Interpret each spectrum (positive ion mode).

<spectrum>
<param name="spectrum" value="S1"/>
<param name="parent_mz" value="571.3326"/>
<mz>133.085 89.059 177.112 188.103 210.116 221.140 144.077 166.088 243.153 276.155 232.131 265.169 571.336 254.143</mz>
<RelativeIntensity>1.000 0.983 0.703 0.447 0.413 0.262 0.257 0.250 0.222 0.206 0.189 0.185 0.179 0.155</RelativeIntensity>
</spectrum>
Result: Tentative composition C26H51O13+. This ion alone may not settle the call. Eluted at 3.6 min.
Annotated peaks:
571.336 C26H51O13+ precursor
177.112 C8H17O4+
133.085 C6H13O3+
89.059 C4H9O2+

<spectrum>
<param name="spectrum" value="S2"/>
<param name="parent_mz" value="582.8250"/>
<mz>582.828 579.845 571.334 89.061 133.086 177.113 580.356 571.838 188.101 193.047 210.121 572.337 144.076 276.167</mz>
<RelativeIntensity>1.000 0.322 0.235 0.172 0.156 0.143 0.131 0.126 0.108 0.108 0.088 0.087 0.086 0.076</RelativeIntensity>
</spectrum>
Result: Fragments with one fitting formula: 144.076 C5H10N3O2+, 133.086 C6H13O3+. Often a marker: 133.086 (polyethylene glycol unit); isomers are possible. Eluted at 3.6 min.

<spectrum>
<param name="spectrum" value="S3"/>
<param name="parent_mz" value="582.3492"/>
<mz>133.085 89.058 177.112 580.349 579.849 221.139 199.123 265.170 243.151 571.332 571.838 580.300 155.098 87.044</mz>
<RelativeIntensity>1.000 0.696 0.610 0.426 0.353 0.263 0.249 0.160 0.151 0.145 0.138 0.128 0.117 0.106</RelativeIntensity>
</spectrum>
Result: Tentative composition C27H52NO12+. A better scan would help confirm this. Eluted at 3.6 min.

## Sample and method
Source: Homo sapiens
MS platform: maXis impact HD
Sample: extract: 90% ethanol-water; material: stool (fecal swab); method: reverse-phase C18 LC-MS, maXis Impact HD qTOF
Dataset: American Gut Phase 1 - Metabolomics
MassIVE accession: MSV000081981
